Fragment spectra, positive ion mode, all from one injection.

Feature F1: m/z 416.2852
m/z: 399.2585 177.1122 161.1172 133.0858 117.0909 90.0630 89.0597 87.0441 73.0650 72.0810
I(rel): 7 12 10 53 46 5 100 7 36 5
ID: Likely 3,6,9,12,15,18,21,24-octaoxahexacosan-1-ol, CCOCCOCCOCCOCCOCCOCCOCCOCCO (C18H38O9, [M+NH4]+). Likely class: Organooxygen compounds. Observed at 3.1 min.
Peak formulas, by exact mass: 73.0650 C4H9O+ from *CCOCC; 87.0441 C4H7O2+; 89.0597 C4H9O2+; 117.0909 C6H13O2+ from *CCOCCOCC; 161.1172 C8H17O3+ from *CCOCCOCCOCC; 177.1122 C8H17O4+; 399.2585 C18H39O9+ loss of NH3
Possible structures for C18H38O9 [M+NH4]+ (probability): 0.74 3,6,9,12,15,18,21,24-octaoxahexacosan-1-ol, CCOCCOCCOCCOCCOCCOCCOCCOCCO; 0.26 not listed

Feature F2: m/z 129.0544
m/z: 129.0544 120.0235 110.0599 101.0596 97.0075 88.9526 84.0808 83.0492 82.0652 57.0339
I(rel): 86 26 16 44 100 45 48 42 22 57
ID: Precursor loses CO to 101.0596, CH2O2 to 83.0492. Fragments with one fitting formula: 101.0596 C5H9O2+, 83.0492 C5H7O+, 57.0339 C3H5O+. Observed at 3.0 min.

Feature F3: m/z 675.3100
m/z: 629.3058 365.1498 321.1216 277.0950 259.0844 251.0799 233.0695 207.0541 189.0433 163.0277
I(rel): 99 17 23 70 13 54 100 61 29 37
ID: Precursor loses CH2O2 to 629.3058. Observed at 3.0 min.

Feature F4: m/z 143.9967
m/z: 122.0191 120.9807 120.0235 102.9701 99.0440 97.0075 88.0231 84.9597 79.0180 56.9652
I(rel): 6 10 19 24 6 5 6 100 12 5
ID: Reads as inorganic or metal-containing ion. Observed at 3.0 min.

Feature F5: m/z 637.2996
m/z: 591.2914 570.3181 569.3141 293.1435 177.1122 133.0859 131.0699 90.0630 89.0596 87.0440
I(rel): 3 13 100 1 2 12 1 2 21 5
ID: Fragments with one fitting formula: 89.0596 C4H9O2+. Observed at 2.9 min.

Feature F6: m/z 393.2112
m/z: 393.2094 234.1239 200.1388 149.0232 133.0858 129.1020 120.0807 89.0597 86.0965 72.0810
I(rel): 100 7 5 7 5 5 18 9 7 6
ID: Fragments with one fitting formula: 120.0807 C8H10N+, 89.0597 C4H9O2+, 86.0965 C5H12N+, 72.0810 C4H10N+. Observed at 3.0 min.

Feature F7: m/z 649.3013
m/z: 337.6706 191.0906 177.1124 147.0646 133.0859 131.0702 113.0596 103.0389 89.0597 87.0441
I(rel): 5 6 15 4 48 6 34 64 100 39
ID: Formula candidates: C37H45O10+ (score 0.52, explains 81%). If right, neutral C37H44O10, [M+H]+. Assuming C37H45O10+: fragment formulas: 191.0906 C8H15O5+, 147.0646 C6H11O4+, 131.0702 C6H11O3+, 113.0596 C6H9O2+, 103.0389 C4H7O3+, 87.0441 C4H7O2+. Observed at 3.1 min.

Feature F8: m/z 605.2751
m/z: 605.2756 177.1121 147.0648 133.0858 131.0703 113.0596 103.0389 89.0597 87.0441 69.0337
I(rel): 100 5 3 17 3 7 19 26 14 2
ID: Formula candidates: C23H45N2O16+ (score 0.61, explains 100%). Assuming C23H45N2O16+: peaks explained: 177.1121 C8H17O4+, 147.0648 C6H11O4+, 131.0703 C6H11O3+, 113.0596 C6H9O2+, 103.0389 C4H7O3+, 89.0597 C4H9O2+, 87.0441 C4H7O2+, 69.0337 C4H5O+. Observed at 3.0 min.

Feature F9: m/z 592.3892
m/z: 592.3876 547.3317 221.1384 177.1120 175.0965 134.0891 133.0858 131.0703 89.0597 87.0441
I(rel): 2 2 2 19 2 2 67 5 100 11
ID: C26H58NO13+; most likely C26H54O13 as [M+NH4]+. No structure assigned. Likely class: Organooxygen compounds. Observed at 2.9 min.
Peak formulas, by exact mass: 87.0441 C4H7O2+; 89.0597 C4H9O2+; 131.0703 C6H11O3+; 177.1120 C8H17O4+; 592.3876 precursor
Possible structures for C26H54O13 [M+NH4]+ (probability): 0.43 CCOCCOCCOCCOCCOCCOCCOCCOCCOCCOCCOCCOCCO; 0.05 OCCOCCOCCOCCOCCOCCCCOCCOCCOCCOCCOCCOCCO; 0.52 not listed

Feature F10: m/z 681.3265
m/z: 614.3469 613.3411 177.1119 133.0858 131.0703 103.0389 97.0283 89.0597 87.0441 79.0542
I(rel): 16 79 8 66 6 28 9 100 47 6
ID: Fragments with one fitting formula: 131.0703 C6H11O3+, 103.0389 C4H7O3+, 97.0283 C5H5O2+, 89.0597 C4H9O2+, 87.0441 C4H7O2+, 79.0542 C6H7+. Observed at 3.1 min.

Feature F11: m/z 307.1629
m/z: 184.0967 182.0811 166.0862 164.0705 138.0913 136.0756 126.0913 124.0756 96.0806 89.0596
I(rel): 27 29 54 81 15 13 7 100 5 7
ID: Ion formula probably C14H24N2NaO4+. Another ion of the same compound would help confirm this. Observed at 3.1 min.
Peak formulas, by exact mass: 96.0806 C6H10N+; 124.0756 C7H10NO+; 126.0913 C7H12NO+; 136.0756 C8H10NO+; 138.0913 C8H12NO+; 164.0705 C9H10NO2+; 166.0862 C9H12NO2+; 182.0811 C9H12NO3+; 184.0967 C9H14NO3+

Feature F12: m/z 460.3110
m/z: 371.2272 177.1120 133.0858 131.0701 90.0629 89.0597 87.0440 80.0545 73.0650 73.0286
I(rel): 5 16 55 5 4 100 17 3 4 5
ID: C20H46NO10+; most likely C20H42O10 as [M+NH4]+. No structure assigned. Likely class: Organooxygen compounds. Observed at 3.1 min.
Peak formulas, by exact mass: 73.0286 C3H5O2+; 73.0650 C4H9O+; 87.0440 C4H7O2+; 89.0597 C4H9O2+; 131.0701 C6H11O3+; 177.1120 C8H17O4+; 371.2272 C16H35O9+ loss of C4H11NO
Possible structures for C20H42O10 [M+NH4]+ (probability): 0.49 PEG-10EO, CCOCCOCCOCCOCCOCCOCCOCCOCCOCCO; 0.51 not listed

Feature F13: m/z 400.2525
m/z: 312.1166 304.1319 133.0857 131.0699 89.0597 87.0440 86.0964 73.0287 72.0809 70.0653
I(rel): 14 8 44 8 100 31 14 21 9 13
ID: C17H38NO9+; most likely C17H34O9 as [M+NH4]+. No structure assigned. This scan alone may not settle the call. Observed at 2.9 min.
Peak formulas, by exact mass: 73.0287 C3H5O2+; 87.0440 C4H7O2+; 89.0597 C4H9O2+; 131.0699 C6H11O3+
Possible structures for C17H34O9 [M+NH4]+ (probability): 0.29 COCCOCCOCCOCCOCCOCCOCCC(=O)OC; 0.71 not listed

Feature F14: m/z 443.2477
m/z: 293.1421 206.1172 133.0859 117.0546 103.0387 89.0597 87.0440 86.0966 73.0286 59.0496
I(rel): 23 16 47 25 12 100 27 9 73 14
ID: C19H39O11+; most likely C19H38O11 as [M+H]+. No structure assigned. Observed at 2.9 min.
Peak formulas, by exact mass: 59.0496 C3H7O+; 73.0286 C3H5O2+; 87.0440 C4H7O2+; 89.0597 C4H9O2+; 103.0387 C4H7O3+; 117.0546 C5H9O3+
Possible structures for C19H38O11 [M+H]+ (probability): 0.17 O=COCCOCCOCCOCCOCCOCCOCCOCCOCCO (in silico); 0.05 O=C(O)CCOCCOCCOCCOCCOCCOCCOCCOCCO; 0.78 not listed

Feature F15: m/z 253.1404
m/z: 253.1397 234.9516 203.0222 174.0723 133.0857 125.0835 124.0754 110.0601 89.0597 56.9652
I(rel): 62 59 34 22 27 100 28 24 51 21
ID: Fragments with one fitting formula: 89.0597 C4H9O2+. Observed at 3.0 min.

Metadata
Organism or sample type: Homo sapiens
Acquired on: Q Exactive
Study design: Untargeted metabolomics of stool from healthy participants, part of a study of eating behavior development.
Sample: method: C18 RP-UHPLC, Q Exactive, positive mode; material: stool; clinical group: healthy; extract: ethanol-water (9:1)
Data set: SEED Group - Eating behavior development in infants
